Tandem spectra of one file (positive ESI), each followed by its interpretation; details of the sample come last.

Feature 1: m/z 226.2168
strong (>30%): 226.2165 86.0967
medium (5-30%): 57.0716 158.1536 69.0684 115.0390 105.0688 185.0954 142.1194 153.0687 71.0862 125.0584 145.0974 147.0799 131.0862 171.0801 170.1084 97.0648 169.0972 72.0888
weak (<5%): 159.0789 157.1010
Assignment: Likely formula C14H27NO ([M+H]+, ion C14H28NO+). (p = 0.78). Eluted at 186 s.
Annotated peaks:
  226.2165: C14H28NO+ (precursor)
  158.1536: C9H20NO+
  105.0688: C8H9+
  97.0648: C6H9O+
  86.0967: C5H12N+
  71.0862: C5H11+

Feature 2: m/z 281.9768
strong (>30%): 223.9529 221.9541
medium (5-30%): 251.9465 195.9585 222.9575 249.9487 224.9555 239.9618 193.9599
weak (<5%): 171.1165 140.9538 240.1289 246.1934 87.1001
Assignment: Reads as inorganic or metal-containing ion. (p = 0.80). Eluted at 187 s.

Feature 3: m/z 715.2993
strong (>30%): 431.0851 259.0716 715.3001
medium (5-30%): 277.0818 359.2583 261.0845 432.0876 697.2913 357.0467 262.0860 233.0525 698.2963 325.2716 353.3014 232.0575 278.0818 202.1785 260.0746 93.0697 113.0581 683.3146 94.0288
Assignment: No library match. Formula candidates: C41H44N2NaO8+ (93% of fragment height). Low-mass fragments fit 94.0288 C5H4NO+, 93.0697 C7H9+. Eluted at 197 s.

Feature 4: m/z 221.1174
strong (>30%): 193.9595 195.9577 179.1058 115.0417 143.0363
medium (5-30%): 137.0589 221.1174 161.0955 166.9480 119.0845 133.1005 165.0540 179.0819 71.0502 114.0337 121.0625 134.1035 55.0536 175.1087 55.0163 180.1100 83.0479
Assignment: Best ion formula, uncertain: C13H17O3+. Much of the strong signal is not assigned to this ion. Eluted at 200 s.

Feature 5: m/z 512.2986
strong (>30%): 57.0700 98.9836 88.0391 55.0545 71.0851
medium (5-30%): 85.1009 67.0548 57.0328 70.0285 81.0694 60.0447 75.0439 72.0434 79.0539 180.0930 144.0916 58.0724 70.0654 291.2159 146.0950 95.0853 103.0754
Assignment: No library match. Formula candidates: C23H47NO9P+ (88% of fragment height). If right, neutral C23H46NO9P, [M+H]+. If C23H47NO9P+: fragments: 291.2159 C15H31O5+, 103.0754 C5H11O2+, 98.9836 H4O4P+, 95.0853 C7H11+, 88.0391 C3H6NO2+, 85.1009 C6H13+, 81.0694 C6H9+, 79.0539 C6H7+, 75.0439 C3H7O2+, 72.0434 C3H6NO+, 71.0851 C5H11+, 70.0654 C4H8N+, 70.0285 C3H4NO+, 67.0548 C5H7+, 60.0447 C2H6NO+, 57.0700 C4H9+, 57.0328 C3H5O+, 55.0545 C4H7+. Eluted at 205 s.

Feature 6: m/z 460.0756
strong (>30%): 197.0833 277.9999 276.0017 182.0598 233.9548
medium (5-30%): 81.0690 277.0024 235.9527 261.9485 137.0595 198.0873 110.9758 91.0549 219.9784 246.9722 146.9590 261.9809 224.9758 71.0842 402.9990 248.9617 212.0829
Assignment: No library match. No confident formula. Low-mass fragments fit 91.0549 C7H7+, 81.0690 C6H9+. Eluted at 206 s.

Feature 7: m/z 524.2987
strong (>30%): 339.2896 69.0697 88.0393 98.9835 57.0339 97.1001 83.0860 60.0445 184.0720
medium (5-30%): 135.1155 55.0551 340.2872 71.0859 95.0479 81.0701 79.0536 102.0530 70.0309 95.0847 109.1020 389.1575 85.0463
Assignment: Likely formula C24H46NO9P ([M+H]+, ion C24H47NO9P+). (p = 0.81). Eluted at 207 s.
Annotated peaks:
  339.2896: C21H39O3+
  184.0720: C9H12O4+•
  109.1020: C8H13+
  98.9835: H4O4P+
  97.1001: C7H13+
  95.0847: C7H11+
  88.0393: C3H6NO2+
  83.0860: C6H11+
  81.0701: C6H9+
  79.0536: C6H7+
  71.0859: C5H11+
  69.0697: C5H9+
  60.0445: C2H6NO+
  57.0339: C3H5O+
  55.0551: C4H7+

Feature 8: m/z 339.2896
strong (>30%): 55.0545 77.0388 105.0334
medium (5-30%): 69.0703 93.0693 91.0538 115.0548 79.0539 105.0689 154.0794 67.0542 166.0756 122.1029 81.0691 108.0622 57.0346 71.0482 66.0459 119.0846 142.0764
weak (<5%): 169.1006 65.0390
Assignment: Best ion formula, uncertain: C21H39O3+. (p = 0.85). Eluted at 217 s.
Annotated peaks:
  119.0846: C9H11+
  115.0548: C9H7+
  105.0689: C8H9+
  105.0334: C7H5O+
  93.0693: C7H9+
  91.0538: C7H7+
  81.0691: C6H9+
  79.0539: C6H7+
  77.0388: C6H5+
  71.0482: C4H7O+
  69.0703: C5H9+
  67.0542: C5H7+
  65.0390: C5H5+
  55.0545: C4H7+

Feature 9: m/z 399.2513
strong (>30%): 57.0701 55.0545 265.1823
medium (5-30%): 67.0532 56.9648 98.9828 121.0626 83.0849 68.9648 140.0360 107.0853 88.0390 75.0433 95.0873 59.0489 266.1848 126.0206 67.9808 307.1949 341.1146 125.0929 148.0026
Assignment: [M+H]+ of C18H39O7P; best candidate, uncertain: Tri(butoxyethyl)phosphate, CCCCOCCOP(=O)(OCCOCCCC)OCCOCCCC. Eluted at 220 s.

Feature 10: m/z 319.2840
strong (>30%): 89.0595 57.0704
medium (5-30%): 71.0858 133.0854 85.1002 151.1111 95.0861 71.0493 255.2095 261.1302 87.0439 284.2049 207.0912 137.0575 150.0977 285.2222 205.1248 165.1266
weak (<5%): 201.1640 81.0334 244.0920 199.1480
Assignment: Tentatively Triethylene Glycol Monododecyl Ether, CCCCCCCCCCCCOCCOCCOCCO or a related isomer (C18H38O4, [M+H]+). Likely class: Organooxygen compounds. (p = 0.57). Eluted at 223 s.
Structure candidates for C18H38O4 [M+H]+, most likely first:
  Triethylene Glycol Monododecyl Ether, CCCCCCCCCCCCOCCOCCOCCO (0.19)
  2-[2-[2-(4-methylundecoxy)ethoxy]ethoxy]ethanol, CCCCCCCC(C)CCCOCCOCCOCCO (0.06)
  not listed (0.75)
Annotated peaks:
  165.1266: C11H17O+
  151.1111: C10H15O+
  95.0861: C7H11+
  87.0439: C4H7O2+
  85.1002: C6H13+
  81.0334: C5H5O+
  71.0858: C5H11+
  71.0493: C4H7O+
  57.0704: C4H9+

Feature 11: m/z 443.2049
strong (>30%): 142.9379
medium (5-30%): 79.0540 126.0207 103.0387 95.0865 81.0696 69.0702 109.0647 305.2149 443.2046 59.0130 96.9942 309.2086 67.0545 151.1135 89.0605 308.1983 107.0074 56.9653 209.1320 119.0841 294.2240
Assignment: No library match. No confident formula. Low-mass fragments fit 103.0387 C4H7O3+, 89.0605 C4H9O2+, 81.0696 C6H9+, 79.0540 C6H7+, 69.0702 C5H9+, 67.0545 C5H7+, 59.0130 C2H3O2+. Eluted at 224 s.

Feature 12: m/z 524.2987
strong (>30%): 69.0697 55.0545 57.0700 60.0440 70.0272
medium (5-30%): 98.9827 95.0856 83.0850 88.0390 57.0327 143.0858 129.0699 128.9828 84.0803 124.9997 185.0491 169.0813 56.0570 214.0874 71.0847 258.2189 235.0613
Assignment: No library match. No confident formula. Low-mass fragments fit 143.0858 C11H11+, 129.0699 C10H9+, 95.0856 C7H11+, 88.0390 C3H6NO2+, 84.0803 C5H10N+, 83.0850 C6H11+, 71.0847 C5H11+, 69.0697 C5H9+, 60.0440 C2H6NO+, 57.0700 C4H9+, 57.0327 C3H5O+, 55.0545 C4H7+. Often a marker: 84.0803 (lysine or pipecolate immonium); isomers are possible. Eluted at 230 s.

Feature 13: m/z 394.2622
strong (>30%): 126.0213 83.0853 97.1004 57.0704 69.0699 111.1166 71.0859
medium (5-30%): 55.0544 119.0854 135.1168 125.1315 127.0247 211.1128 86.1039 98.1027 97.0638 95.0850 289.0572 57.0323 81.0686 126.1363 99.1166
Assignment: Likely formula C19H39NO5S ([M+H]+, ion C19H40NO5S+). (p = 0.79). Eluted at 232 s.
Structure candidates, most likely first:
  CCCCCCCCCCCCCCC(O)CC(=O)NCCS(=O)(=O)O as [M+H]+ (in silico) (0.11)
  2-prop-2-enoyloxyhexadecane-1-sulfonic acid, C=CC(=O)OC(CCCCCCCCCCCCCC)CS(=O)(=O)O as [M+NH4]+ (0.03)
  not listed (0.86)
Annotated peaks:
  135.1168: C10H15+
  126.0213: C2H8NO3S+
  125.1315: C9H17+
  119.0854: C9H11+
  111.1166: C8H15+
  99.1166: C7H15+
  97.1004: C7H13+
  97.0638: C6H9O+
  95.0850: C7H11+
  83.0853: C6H11+
  71.0859: C5H11+
  69.0699: C5H9+
  57.0704: C4H9+
  55.0544: C4H7+

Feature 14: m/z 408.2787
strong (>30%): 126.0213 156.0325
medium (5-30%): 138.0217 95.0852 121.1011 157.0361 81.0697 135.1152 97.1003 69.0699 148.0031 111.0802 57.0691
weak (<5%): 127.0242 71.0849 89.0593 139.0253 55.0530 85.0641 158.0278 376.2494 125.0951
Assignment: Likely formula C20H41NO5S ([M+H]+, ion C20H42NO5S+). (p = 0.82). Eluted at 234 s.
Structure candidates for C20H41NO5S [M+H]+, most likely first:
  CCCCCCCCCCCCCCCC(O)CC(=O)NCCS(=O)(=O)O (in silico) (0.11)
  not listed (0.89)
Annotated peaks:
  156.0325: C3H10NO4S+
  138.0217: C3H8NO3S+
  126.0213: C2H8NO3S+
  121.1011: C9H13+
  111.0802: C7H11O+
  97.1003: C7H13+
  95.0852: C7H11+
  81.0697: C6H9+
  71.0849: C5H11+
  69.0699: C5H9+
  57.0691: C4H9+

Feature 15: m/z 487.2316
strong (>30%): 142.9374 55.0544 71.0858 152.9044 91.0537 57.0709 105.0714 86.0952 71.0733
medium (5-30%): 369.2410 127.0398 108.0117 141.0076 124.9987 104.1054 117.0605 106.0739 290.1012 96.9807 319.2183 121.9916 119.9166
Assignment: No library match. No confident formula. Low-mass fragments fit 91.0537 C7H7+, 71.0858 C5H11+, 55.0544 C4H7+. Often a marker: 91.0537 (benzyl or tropylium); isomers are possible. Eluted at 236 s.

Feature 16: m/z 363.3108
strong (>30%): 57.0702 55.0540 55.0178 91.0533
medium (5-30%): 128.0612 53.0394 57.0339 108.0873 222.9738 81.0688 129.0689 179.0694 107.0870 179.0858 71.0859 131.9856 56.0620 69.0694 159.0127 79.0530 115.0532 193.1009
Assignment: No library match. Formula candidates: C20H43O5+ (67% of fragment height). If right, neutral C20H42O5, [M+H]+. If C20H43O5+: assigned ions: 91.0533 C7H7+, 71.0859 C5H11+, 69.0694 C5H9+, 57.0702 C4H9+, 57.0339 C3H5O+, 55.0540 C4H7+, 55.0178 C3H3O+, 53.0394 C4H5+. Eluted at 237 s.

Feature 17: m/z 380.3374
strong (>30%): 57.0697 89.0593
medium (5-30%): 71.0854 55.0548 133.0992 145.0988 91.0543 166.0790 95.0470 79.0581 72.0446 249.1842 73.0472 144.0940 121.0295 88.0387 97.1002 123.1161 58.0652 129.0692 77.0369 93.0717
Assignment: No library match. No confident formula. Low-mass fragments fit 129.0692 C10H9+, 123.1161 C9H15+, 91.0543 C7H7+, 89.0593 C4H9O2+, 88.0387 C3H6NO2+, 72.0446 C3H6NO+, 71.0854 C5H11+, 58.0652 C3H8N+, 57.0697 C4H9+, 55.0548 C4H7+. Often a marker: 89.0593 (polyethylene glycol unit); isomers are possible. Eluted at 239 s.

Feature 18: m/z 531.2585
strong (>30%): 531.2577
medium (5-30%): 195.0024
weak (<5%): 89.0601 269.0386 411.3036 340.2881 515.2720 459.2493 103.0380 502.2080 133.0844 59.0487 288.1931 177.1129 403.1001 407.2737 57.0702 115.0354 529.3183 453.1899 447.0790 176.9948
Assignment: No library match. No confident formula. Low-mass fragments fit 103.0380 C4H7O3+, 89.0601 C4H9O2+, 59.0487 C3H7O+, 57.0702 C4H9+. Often a marker: 89.0601 (polyethylene glycol unit); isomers are possible. Eluted at 243 s.

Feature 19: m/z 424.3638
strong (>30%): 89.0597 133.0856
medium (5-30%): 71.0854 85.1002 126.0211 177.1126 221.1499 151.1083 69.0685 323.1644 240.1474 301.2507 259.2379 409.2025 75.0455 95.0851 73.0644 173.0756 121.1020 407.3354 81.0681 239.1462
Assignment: Tentatively Laureth-5, CCCCCCCCCCCCOCCOCCOCCOCCOCCO or a related isomer (C22H46O6, [M+NH4]+). Likely class: Organooxygen compounds. (p = 0.63). Eluted at 247 s.
Structure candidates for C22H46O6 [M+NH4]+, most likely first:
  Laureth-5, CCCCCCCCCCCCOCCOCCOCCOCCOCCO (0.40)
  CCCCCCCC(CCCC)OCCOCCOCCOCCOCCO (0.04)
  CCCCCCCCCC(C)COCCOCCOCCOCCOCCO (0.04)
  CCCCC(C)CCCCCCOCCOCCOCCOCCOCCO (0.04)
  CCCCCCC(C)CCCCOCCOCCOCCOCCOCCO (0.04)
  not listed (0.44)
Annotated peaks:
  407.3354: C22H47O6+
  121.1020: C9H13+
  95.0851: C7H11+
  85.1002: C6H13+
  73.0644: C4H9O+
  71.0854: C5H11+

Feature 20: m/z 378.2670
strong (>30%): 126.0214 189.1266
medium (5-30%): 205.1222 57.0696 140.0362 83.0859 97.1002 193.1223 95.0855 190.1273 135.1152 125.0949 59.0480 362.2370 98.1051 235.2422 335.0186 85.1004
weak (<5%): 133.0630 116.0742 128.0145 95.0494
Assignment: [M+H]+ of C19H39NO4S; probably 2-(heptadecanoylamino)ethanesulfonic acid, CCCCCCCCCCCCCCCCC(=O)NCCS(=O)(=O)O or a near isomer. (p = 0.74). Eluted at 266 s.
Structure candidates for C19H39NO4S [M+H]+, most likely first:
  2-(heptadecanoylamino)ethanesulfonic acid, CCCCCCCCCCCCCCCCC(=O)NCCS(=O)(=O)O (0.16)
  not listed (0.84)
Annotated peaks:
  362.2370: C18H36NO4S+
  235.2422: C17H31+
  205.1222: C13H17O2+
  193.1223: C12H17O2+
  189.1266: C13H17O+
  126.0214: C2H8NO3S+
  97.1002: C7H13+
  95.0855: C7H11+
  95.0494: C6H7O+
  85.1004: C6H13+
  83.0859: C6H11+
  57.0696: C4H9+

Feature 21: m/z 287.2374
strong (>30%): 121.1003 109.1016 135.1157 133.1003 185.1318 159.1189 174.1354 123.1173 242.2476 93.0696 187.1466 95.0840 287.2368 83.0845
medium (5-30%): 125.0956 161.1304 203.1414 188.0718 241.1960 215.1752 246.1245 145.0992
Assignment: Ion formula C20H31O+; adduct and structure open. Eluted at 267 s.

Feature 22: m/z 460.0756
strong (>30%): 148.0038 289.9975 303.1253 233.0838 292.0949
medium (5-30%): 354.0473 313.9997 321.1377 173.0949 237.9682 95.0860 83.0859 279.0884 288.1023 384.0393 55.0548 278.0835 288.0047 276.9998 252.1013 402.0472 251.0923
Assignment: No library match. No confident formula. Low-mass fragments fit 95.0860 C7H11+, 83.0859 C6H11+, 55.0548 C4H7+. Eluted at 269 s.

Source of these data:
Species: Tunicata
MS platform: 6545 Q-TOF LC/MS
Preparation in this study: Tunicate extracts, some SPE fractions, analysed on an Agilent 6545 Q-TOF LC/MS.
Method: Agilent 6545 Q-TOF LC/MS
Material: tunicate
Project: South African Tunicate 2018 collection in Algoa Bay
